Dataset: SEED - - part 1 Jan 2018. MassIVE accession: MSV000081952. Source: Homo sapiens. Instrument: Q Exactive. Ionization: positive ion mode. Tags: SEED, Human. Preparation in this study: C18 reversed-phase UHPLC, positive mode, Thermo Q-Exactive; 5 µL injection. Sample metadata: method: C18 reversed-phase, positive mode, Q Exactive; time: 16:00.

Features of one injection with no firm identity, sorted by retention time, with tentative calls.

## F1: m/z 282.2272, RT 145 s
59.0496 100 C3H7O+
89.0599 9 C4H9O2+
103.0390 62 C4H7O3+
103.0754 63 C5H11O2+
117.0910 17 C6H13O2+
147.0649 7 C6H11O4+
161.1172 20
237.1695 56 C11H25O5+ (loss of C2H7N)
-> Ion formula probably C13H32NO5+. Likely class: Organooxygen compounds. Confidence 0.70.

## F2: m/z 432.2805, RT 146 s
52.0816 5
70.0655 39
72.0811 7
78.0512 6
84.0446 6
86.0966 24
87.0443 8 C4H7O2+
89.0598 100 C4H9O2+
116.0705 9
131.0705 6 C6H11O3+
133.0856 60 C6H13O3+
152.9183 6
177.1126 24 C8H17O4+
192.1134 44
193.1177 6
213.1238 13
220.1085 33 C13H16O3+•
301.9810 6
315.8528 6
364.1267 6
371.2290 33 C16H35O9+ (loss of C2H7NO)
386.9685 6
-> Ion formula probably C18H42NO10+. Likely class: Organooxygen compounds. A better scan would help confirm this. Confidence 0.88.

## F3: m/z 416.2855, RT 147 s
59.0496 8 C3H7O+
70.0654 10
86.0965 8
89.0598 100 C4H9O2+
99.0441 39 C5H7O2+
103.0753 10 C5H11O2+
129.1024 4
133.0860 77 C6H13O3+
177.1119 23 C8H17O4+
267.1795 20 C12H27O6+
371.2273 39 C16H35O9+ (loss of C2H7N)
416.2849 7 precursor
-> C18H42NO9+; most likely C18H38O9 as [M+NH4]+. No structure assigned. Likely class: Organooxygen compounds. Confidence 0.80.
Structure candidates for C18H38O9 [M+NH4]+, most likely first: 3,6,9,12,15,18,21,24-octaoxahexacosan-1-ol, CCOCCOCCOCCOCCOCCOCCOCCOCCO: 41%; something else: 59%

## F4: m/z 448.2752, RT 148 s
69.0339 5 C4H5O+
73.0288 5 C3H5O2+
87.0441 100 C4H7O2+
89.0597 24 C4H9O2+
97.0285 11 C5H5O2+
113.0597 12 C6H9O2+
115.0393 4 C5H7O3+
131.0702 12 C6H11O3+
133.0859 9 C6H13O3+
175.0968 4 C8H15O4+
-> Ion formula probably C18H42NO11+. Confidence 0.66.

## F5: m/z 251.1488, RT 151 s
55.0549 7 C4H7+
59.0496 100 C3H7O+
68.9495 5
70.0656 8
73.0650 11 C4H9O+
86.0966 7
89.0597 14 C4H9O2+
103.0453 5
107.0704 27 C4H11O3+
115.0753 35 C6H11O2+
117.0547 85 C5H9O3+
127.0753 68 C7H11O2+
155.9737 8
161.1170 10 C8H17O3+ (loss of C3H6O3)
197.7806 6
198.0550 7
216.0668 9
219.8756 11
228.9135 9
231.0982 7
234.0770 11
-> Ion formula probably C11H23O6+. Confidence 0.81.
Structure candidates for C11H22O6 [M+H]+, most likely first: 2,3,4,5,6-pentamethoxyhexanal, COCC(OC)C(OC)C(OC)C(C=O)OC: 27%; CC1(C)OC(COCCO)C(COCCO)O1: 6%; 2-[2-(2-ethoxyethoxy)ethoxy]ethyl 2-methoxyacetate, CCOCCOCCOCCOC(=O)COC: 3%; something else: 64%

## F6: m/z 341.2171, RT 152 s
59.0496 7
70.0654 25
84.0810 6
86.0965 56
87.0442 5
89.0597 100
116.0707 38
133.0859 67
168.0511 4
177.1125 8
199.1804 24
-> Low-mass fragments fit 133.0859 C6H13O3+, 116.0707 C5H10NO2+, 89.0597 C4H9O2+, 86.0965 C5H12N+, 84.0810 C5H10N+, 70.0654 C4H8N+, 59.0496 C3H7O+. Tentative formulas, best first: C16H29N4O4+ 0.08. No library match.

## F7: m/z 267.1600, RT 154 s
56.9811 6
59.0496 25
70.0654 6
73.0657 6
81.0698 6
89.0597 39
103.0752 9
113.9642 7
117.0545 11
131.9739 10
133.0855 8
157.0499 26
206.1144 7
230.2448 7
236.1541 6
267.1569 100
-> Low-mass fragments fit 117.0545 C5H9O3+, 103.0752 C5H11O2+, 89.0597 C4H9O2+, 81.0698 C6H9+, 70.0654 C4H8N+, 59.0496 C3H7O+. No formula scored well. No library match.

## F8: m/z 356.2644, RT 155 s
59.0496 25 C3H7O+
70.0654 10
87.0441 9 C4H7O2+
89.0598 100 C4H9O2+
103.0391 7 C4H7O3+
103.0755 18 C5H11O2+
133.0859 60 C6H13O3+
147.1015 29 C7H15O3+
177.1119 11 C8H17O4+
191.1278 11 C9H19O4+
311.2060 48 C14H31O7+ (loss of C2H7N)
312.2092 5
-> Ion formula probably C16H38NO7+. Likely class: Organooxygen compounds. Confidence 0.70.

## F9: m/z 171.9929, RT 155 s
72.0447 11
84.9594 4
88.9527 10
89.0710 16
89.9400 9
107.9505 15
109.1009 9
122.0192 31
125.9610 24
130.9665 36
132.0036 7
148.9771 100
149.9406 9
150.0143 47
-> Reads as inorganic or metal-containing ion. Confidence 0.80.

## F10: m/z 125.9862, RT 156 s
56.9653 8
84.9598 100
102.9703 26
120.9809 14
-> Reads as calcium adduct ion (CaC3H4NO2+). Confidence 0.65.

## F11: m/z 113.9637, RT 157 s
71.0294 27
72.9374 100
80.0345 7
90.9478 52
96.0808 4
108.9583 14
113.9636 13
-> Reads as iron adduct ion (FeC2H4NO+). Confidence 0.97.

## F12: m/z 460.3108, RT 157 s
59.0495 6 C3H7O+
70.0654 19
73.0285 6 C3H5O2+
89.0598 100 C4H9O2+
99.0441 99 C5H7O2+
103.0755 7 C5H11O2+
117.0548 8 C5H9O3+
133.0858 66 C6H13O3+
177.1120 13 C8H17O4+
311.2050 7
406.2974 4
415.2534 7 C18H39O10+ (loss of C2H7N)
-> C20H46NO10+; most likely C20H42O10 as [M+NH4]+. No structure assigned. Likely class: Organooxygen compounds. Confidence 0.76.
Structure candidates for C20H42O10 [M+NH4]+, most likely first: PEG-10EO, CCOCCOCCOCCOCCOCCOCCOCCOCCOCCO: 30%; OCCOCCOCCOCCOCCCCOCCOCCOCCOCCO: 28%; something else: 42%

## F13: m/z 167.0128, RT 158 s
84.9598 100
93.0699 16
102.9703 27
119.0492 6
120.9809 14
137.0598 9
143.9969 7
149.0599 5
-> Reads as inorganic or metal-containing ion. Confidence 0.80.

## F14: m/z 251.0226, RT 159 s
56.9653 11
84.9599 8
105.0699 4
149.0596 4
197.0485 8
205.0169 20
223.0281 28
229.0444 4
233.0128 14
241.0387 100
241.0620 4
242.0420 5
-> Reads as metal adduct ion. Confidence 0.62.

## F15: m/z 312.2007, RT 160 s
59.0497 8 C3H7O+
89.0598 100 C4H9O2+
101.0597 12 C5H9O2+
127.0754 34 C7H11O2+
133.0859 44 C6H13O3+
177.1122 32 C8H17O4+
277.1639 40 C13H25O6+ (loss of H2O + NH3)
-> C13H30NO7+; most likely C13H26O7 as [M+NH4]+. No structure assigned. Confidence 0.77.

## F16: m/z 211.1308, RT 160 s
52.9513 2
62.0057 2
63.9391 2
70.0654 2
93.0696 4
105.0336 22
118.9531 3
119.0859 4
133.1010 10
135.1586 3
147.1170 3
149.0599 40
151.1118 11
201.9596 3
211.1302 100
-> Ion formula probably C10H20NaO3+. This ion alone may not settle the call.

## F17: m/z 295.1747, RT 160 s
59.0496 5 C3H7O+
86.0967 7
87.0441 10 C4H7O2+
89.0598 100 C4H9O2+
90.0549 5
101.0601 7 C5H9O2+
103.0393 6 C4H7O3+
106.1044 4
115.0753 5 C6H11O2+
117.0546 6 C5H9O3+
127.0751 29 C7H11O2+
133.0859 87 C6H13O3+
177.1125 9 C8H17O4+
-> C13H27O7+; most likely C13H26O7 as [M+H]+. No structure assigned. Confidence 0.83.

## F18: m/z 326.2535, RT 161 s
59.0496 100 C3H7O+
87.0441 10 C4H7O2+
89.0597 86 C4H9O2+
101.0598 11 C5H9O2+
103.0390 89 C4H7O3+
103.0754 79 C5H11O2+
107.0704 5 C4H11O3+
117.0911 11 C6H13O2+
147.0654 11 C6H11O4+
147.1016 53 C7H15O3+
161.1176 20 C8H17O3+
165.1124 8 C7H17O4+
205.1433 13
281.1954 63 C13H29O6+ (loss of C2H7N)
-> Ion formula probably C15H36NO6+. Confidence 0.62.

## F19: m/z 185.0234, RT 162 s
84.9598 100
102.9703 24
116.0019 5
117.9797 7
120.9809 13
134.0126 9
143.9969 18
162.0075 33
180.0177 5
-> Reads as calcium adduct ion (CaC5H9N2O3+). Confidence 0.93.
